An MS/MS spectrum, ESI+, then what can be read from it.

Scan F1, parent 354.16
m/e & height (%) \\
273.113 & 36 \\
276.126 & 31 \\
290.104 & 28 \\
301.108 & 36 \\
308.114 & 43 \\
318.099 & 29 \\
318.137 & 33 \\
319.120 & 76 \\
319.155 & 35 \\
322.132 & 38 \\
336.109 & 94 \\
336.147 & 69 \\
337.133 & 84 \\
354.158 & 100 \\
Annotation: Unassigned. Eluted at 3.9 min.

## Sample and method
Source given for the study: environmental samples
Acquired on: Q Exactive
Run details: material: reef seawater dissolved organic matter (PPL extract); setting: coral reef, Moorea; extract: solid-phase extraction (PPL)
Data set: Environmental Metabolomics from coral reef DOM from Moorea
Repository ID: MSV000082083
